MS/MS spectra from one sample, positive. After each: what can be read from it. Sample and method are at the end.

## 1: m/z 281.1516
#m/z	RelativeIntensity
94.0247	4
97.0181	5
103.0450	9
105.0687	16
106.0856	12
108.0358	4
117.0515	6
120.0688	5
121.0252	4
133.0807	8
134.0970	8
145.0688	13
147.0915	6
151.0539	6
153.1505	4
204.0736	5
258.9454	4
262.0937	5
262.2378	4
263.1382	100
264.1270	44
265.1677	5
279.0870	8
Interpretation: Ion formula probably C19H21O2+. This spectrum alone may not be enough to confirm it. It comes off at 689 s.

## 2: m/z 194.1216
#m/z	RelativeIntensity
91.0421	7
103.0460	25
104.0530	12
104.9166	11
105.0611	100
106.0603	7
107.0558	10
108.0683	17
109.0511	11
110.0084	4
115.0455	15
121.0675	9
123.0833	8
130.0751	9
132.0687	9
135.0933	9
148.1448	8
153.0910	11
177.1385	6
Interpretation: By mass alone: 148.1448 C6H18N3O+. Tentative formulas, best first: C8H20NO2S+ 0.16. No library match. It comes off at 688 s.

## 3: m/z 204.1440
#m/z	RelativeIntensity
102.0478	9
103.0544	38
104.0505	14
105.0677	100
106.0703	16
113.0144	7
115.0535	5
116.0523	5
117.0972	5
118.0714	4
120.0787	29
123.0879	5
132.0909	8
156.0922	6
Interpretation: Formula: undetermined. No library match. It comes off at 688 s.

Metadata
Organism or sample type: Niallia circulans
MS platform: micrOTOF-Q II
Preparation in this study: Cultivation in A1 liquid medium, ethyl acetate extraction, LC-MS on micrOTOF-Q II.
Extract: ethyl acetate
Medium: A1 liquid medium
Material: culture extract
Title: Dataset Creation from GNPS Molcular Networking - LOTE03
Keywords: Marine, Bacteria
Repository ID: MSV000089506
